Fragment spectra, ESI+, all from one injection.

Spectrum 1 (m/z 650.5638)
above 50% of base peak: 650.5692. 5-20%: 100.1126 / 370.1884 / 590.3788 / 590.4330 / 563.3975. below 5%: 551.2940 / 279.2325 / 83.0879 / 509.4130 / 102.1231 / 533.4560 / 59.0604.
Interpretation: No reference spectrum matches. No formula scored well. Fragments with one fitting formula: 100.1126 C6H14N+, 59.0604 C2H7N2+. tR 3.4 min.

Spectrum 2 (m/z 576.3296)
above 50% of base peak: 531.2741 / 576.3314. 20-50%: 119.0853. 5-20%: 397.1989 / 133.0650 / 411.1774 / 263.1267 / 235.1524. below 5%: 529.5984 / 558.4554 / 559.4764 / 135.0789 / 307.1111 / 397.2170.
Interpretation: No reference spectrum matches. No formula scored well. Mass differences fit C2H7N to 531.2741. Fragments with one fitting formula: 119.0853 C9H11+. tR 3.4 min.

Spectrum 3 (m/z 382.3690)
above 50% of base peak: 100.1125 [C6H14N+]. 20-50%: 382.3661 [C24H48NO2+ (precursor)]. 5-20%: 323.2243 / 83.0879 / 365.3237. below 5%: 88.1109 / 365.3500 / 55.0574 / 84.0835 / 365.2387.
Interpretation: Tentative composition C24H48NO2+. A better scan would help confirm this. Estimated probability 0.73. tR 3.0 min.

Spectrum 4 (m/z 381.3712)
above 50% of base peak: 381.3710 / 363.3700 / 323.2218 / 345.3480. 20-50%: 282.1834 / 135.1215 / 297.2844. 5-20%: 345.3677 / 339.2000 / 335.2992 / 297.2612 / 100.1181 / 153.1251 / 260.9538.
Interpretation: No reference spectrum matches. No formula scored well. tR 3.2 min.

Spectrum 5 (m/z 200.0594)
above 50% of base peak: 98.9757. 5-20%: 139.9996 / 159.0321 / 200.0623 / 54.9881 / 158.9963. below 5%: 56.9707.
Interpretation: Likely calcium adduct ion: CaC7H14NO3+. Estimated probability 0.58. tR 3.5 min.

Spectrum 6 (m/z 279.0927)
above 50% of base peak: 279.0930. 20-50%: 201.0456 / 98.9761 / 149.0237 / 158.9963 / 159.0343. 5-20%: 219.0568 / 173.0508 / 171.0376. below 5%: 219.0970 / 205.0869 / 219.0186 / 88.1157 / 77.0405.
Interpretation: [M+H]+ of C18H15OP: Triphenylphosphine oxide, O=P(c1ccccc1)(c1ccccc1)c1ccccc1, or an isomer much like it. tR 3.3 min.

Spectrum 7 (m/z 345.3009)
above 50% of base peak: 327.2884 [C20H39O3+ (loss of H2O)]. 20-50%: 345.2995 [C20H41O4+ (precursor)] / 253.2509. 5-20%: 271.2619 [C17H35O2+ (loss of C3H6O2)] / 328.0790 / 57.0725. below 5%: 71.0872 / 95.0863 / 85.1016 / 97.1026 / 109.1005 / 67.0571 / 81.0706.
Interpretation: Ion C20H41O4+, likely [M+H]+ of C20H40O4; structure open. A better scan would help confirm this. Estimated probability 0.79. tR 3.1 min.

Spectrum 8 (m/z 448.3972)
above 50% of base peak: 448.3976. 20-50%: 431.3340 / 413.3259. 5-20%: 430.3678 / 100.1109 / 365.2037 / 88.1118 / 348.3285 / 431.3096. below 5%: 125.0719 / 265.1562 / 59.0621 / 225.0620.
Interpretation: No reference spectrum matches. No formula scored well. Fragments with one fitting formula: 125.0719 C6H9N2O+, 88.1118 C5H14N+. tR 3.4 min.

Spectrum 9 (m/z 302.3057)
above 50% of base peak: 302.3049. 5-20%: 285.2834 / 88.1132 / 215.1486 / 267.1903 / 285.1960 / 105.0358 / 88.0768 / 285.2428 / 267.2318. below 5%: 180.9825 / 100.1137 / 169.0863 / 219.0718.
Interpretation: Tentative composition C18H40NO2+. tR 3.1 min.

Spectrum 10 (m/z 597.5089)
above 50% of base peak: 579.4976 [C36H67O5+ (loss of H2O)] / 597.5089 [C36H69O6+ (precursor)] / 561.4844. 20-50%: 281.2489 [C18H33O2+] / 562.4892. 5-20%: 317.2678 [C18H37O4+] / 263.2372 [C18H31O+] / 299.2579 [C18H35O3+] / 580.4990 / 319.2345 / 543.4659 / 544.4707 / 404.3639 / 526.4777.
Interpretation: Tentative composition C36H69O6+. Estimated probability 0.64. tR 3.0 min.

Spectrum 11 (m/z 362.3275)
above 50% of base peak: 327.2897 [C20H39O3+ (loss of H2O + NH3)] / 345.2998 [C20H41O4+ (loss of NH3)]. 20-50%: 253.2526 [C17H33O+]. 5-20%: 362.3277 [C20H44NO4+ (precursor)] / 271.2613. below 5%: 57.0726 / 71.0871 / 95.0859 / 81.0713 / 85.1019 / 123.1168 / 109.1017.
Interpretation: Likely the lipid MG 17:0 (C20H40O4, [M+NH4]+). Estimated probability 0.83. tR 3.1 min.

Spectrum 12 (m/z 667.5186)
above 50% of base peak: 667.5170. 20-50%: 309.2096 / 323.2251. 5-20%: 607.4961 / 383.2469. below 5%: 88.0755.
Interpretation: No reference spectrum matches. Candidate ion formulas, none certain: C45H67N2O2+ (100% of fragment height). Mass differences fit C2H4O2 to 607.4961. tR 3.1 min.

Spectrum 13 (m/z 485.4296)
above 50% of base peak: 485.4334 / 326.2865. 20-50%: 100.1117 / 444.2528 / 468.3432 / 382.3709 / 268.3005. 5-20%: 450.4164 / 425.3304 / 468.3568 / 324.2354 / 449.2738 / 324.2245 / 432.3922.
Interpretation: Tentative composition C28H57N2O4+. A better scan would help confirm this. tR 3.3 min.

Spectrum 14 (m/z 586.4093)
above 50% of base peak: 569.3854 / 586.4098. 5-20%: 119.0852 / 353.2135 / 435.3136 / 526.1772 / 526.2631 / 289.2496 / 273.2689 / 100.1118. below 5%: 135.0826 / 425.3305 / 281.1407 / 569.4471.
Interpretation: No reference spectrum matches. No formula scored well. Mass differences fit NH3 to 569.3854. Fragments with one fitting formula: 119.0852 C9H11+, 100.1118 C6H14N+. tR 3.4 min.

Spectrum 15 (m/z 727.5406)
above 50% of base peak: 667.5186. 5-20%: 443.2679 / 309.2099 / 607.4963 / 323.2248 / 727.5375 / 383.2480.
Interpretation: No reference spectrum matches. Candidate ion formulas, none certain: C38H81O8P2+ (100% of fragment height). Mass differences fit C2H4O2 to 667.5186. tR 3.1 min.

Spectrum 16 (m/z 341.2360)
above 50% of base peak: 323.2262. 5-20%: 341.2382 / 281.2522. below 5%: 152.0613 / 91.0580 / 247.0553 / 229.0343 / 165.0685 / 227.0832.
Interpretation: Likely calcium adduct ion: CaC18H37O3+. Estimated probability 0.53. tR 3.1 min.

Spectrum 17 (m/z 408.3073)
above 50% of base peak: 149.0233 [C8H5O3+] / 391.2838 [C24H39O4+ (loss of NH3)]. 5-20%: 408.3105 [C24H42NO4+ (precursor)] / 250.1785 / 221.1759 [C11H25O4+] / 167.0336 [C8H7O4+] / 279.1588 [C16H23O4+] / 266.1725 / 362.3048 [C23H40NO2+ (loss of CH2O2)]. below 5%: 261.1484 / 113.1327 / 71.0872 / 81.0192 / 307.2514.
Interpretation: Ion C24H42NO4+, likely [M+NH4]+ of C24H38O4; structure open. Likely class: Benzene and substituted derivatives. Estimated probability 0.87. tR 3.2 min.
Candidates for C24H38O4 [M+NH4]+, with the chance of each: Bis(2-ethylhexyl) terephthalate, CCCCC(CC)COC(=O)c1ccc(C(=O)OCC(CC)CCCC)cc1, p=30%; bis(2-ethylhexyl) benzene-1,3-dicarboxylate, CCCCC(CC)COC(=O)c1cccc(C(=O)OCC(CC)CCCC)c1, p=9%; dioctyl benzene-1,4-dicarboxylate, CCCCCCCCOC(=O)c1ccc(C(=O)OCCCCCCCC)cc1, p=6%; bis(6-methylheptyl) benzene-1,3-dicarboxylate, CC(C)CCCCCOC(=O)c1cccc(C(=O)OCCCCCC(C)C)c1, p=4%; dioctyl benzene-1,3-dicarboxylate, CCCCCCCCOC(=O)c1cccc(C(=O)OCCCCCCCC)c1, p=4%; not listed, p=47%

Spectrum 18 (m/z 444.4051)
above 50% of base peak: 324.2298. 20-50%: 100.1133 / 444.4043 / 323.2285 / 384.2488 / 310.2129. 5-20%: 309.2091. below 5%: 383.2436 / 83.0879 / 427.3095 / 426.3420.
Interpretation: Tentative composition C26H54NO4+. The call may need more than this one scan. Some main peaks are unassigned, so the spectrum may be mixed. tR 3.1 min.

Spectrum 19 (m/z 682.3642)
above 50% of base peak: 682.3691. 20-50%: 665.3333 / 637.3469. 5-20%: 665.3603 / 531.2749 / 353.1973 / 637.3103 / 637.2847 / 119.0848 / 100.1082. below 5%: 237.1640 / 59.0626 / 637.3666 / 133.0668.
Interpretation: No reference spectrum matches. No formula scored well. Mass differences fit C2H7N to 637.3103. Fragments with one fitting formula: 119.0848 C9H11+. tR 3.4 min.

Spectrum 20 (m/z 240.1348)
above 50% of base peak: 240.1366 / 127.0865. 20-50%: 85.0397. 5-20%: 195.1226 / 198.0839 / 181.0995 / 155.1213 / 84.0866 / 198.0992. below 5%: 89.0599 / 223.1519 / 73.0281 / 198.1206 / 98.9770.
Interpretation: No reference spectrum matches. No formula scored well. Fragments with one fitting formula: 89.0599 C4H9O2+, 85.0397 C3H5N2O+, 73.0281 C3H5O2+. tR 3.4 min.

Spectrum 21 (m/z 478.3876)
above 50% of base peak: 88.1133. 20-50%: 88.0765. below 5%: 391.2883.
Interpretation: Ion formula C29H52NO4+; adduct and structure open. A better scan would help confirm this. tR 3.3 min.

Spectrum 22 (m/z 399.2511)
above 50% of base peak: 399.2512 [C18H40O7P+ (precursor)]. 20-50%: 299.1630 [C12H28O6P+ from *OP(=O)(OCCOCCCC)OCCOCCCC]. 5-20%: 199.0724 [C6H16O5P+] / 338.9796 / 256.9640. below 5%: 338.9654 / 381.3196 / 353.3182 / 196.9262 / 339.1062 / 83.0903 / 101.0961 [C6H13O+ from *CCOCCCC] / 57.0759 / 180.9810.
Interpretation: [M+H]+ of C18H39O7P, probably Tri(butoxyethyl)phosphate, CCCCOCCOP(=O)(OCCOCCCC)OCCOCCCC. Likely class: Organic phosphoric acids and derivatives. Estimated probability 0.75. tR 3.0 min.
Candidates for C18H39O7P [M+H]+, with the chance of each: Tri(butoxyethyl)phosphate, CCCCOCCOP(=O)(OCCOCCCC)OCCOCCCC, p=75%; not listed, p=25%

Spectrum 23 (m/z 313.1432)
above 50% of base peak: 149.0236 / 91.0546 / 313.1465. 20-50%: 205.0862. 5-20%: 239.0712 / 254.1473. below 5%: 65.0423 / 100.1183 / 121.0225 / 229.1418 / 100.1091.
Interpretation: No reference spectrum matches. Candidate ion formulas, none certain: C19H21O4+ (56% of fragment height). The first would be C19H20O4 as [M+H]+. Assuming C19H21O4+: main product ions: 239.0712 C15H11O3+, 205.0862 C12H13O3+, 149.0236 C8H5O3+, 91.0546 C7H7+. tR 3.3 min.

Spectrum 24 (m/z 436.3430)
above 50% of base peak: 436.3409 [C26H46NO4+ (precursor)] / 391.2832 [C24H39O4+ (loss of C2H7N)] / 149.0232 [C8H5O3+]. 5-20%: 167.0317 / 279.1611 / 401.3400 / 419.3056 / 353.1972 / 183.9520. below 5%: 401.3066 [C26H41O3+ (loss of H2O + NH3)] / 145.9780 / 419.3290 / 419.3383 / 337.1723.
Interpretation: Tentative composition C26H46NO4+. A better scan would help confirm this. Estimated probability 0.83. tR 3.1 min.
Candidates for C26H42O4 [M+NH4]+, with the chance of each: Diisononyl phthalate, CC(C)CCCCCCOC(=O)c1ccccc1C(=O)OCCCCCCC(C)C, p=8%; Octyl decyl phthalate, CCCCCCCCCCOC(=O)c1ccccc1C(=O)OCCCCCCCC, p=5%; Dinonyl phthalate, CCCCCCCCCOC(=O)c1ccccc1C(=O)OCCCCCCCCC, p=4%; 2-(16-methylheptadecan-7-yloxycarbonyl)benzoic acid, CCCCCCC(CCCCCCCCC(C)C)OC(=O)c1ccccc1C(=O)O, p=3%; not listed, p=80%

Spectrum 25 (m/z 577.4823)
above 50% of base peak: 577.4846 [C36H65O5+ (precursor)] / 559.4727 [C36H63O4+ (loss of H2O)]. 20-50%: 532.2817. 5-20%: 119.0870 / 449.3639 [C28H49O4+] / 431.3552 / 541.4550 / 435.3505 / 477.3914 [C30H53O4+] / 412.1722 / 405.3741 [C27H49O2+] / 559.5020. below 5%: 279.2323 [C18H31O2+] / 391.3592 [C26H47O2+].
Interpretation: Ion C36H65O5+, likely [M+H]+ of C36H64O5; structure open. A better scan would help confirm this. Estimated probability 0.71. tR 3.4 min.

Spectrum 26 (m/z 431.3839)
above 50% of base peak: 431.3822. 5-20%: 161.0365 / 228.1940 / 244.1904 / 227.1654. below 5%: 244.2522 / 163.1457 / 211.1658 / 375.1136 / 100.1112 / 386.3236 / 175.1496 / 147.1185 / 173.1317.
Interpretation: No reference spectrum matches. No formula scored well. Fragments with one fitting formula: 100.1112 C6H14N+. tR 3.3 min.

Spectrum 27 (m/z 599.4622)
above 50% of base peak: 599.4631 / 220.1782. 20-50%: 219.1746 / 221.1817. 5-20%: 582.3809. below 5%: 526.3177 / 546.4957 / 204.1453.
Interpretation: Tentative composition C36H64NaO5+. This ion alone may not settle the call. tR 3.2 min.

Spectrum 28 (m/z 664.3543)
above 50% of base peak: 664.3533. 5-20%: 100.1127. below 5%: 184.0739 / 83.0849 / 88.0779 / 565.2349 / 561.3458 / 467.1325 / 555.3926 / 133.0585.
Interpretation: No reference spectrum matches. No formula scored well. Fragments with one fitting formula: 100.1127 C6H14N+, 83.0849 C6H11+. tR 3.4 min.

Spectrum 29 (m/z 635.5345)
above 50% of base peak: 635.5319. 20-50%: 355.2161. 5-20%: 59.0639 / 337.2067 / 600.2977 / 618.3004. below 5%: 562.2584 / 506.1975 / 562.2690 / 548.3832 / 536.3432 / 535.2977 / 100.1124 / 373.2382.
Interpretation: Tentative composition C38H71N2O5+. This ion alone may not settle the call. tR 3.4 min.

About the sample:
Species: Homo sapiens
Run details: clinical group: healthy control; material: plasma; treatment: peak exercise; method: reversed-phase LC-MS, positive mode, QTOF
Title: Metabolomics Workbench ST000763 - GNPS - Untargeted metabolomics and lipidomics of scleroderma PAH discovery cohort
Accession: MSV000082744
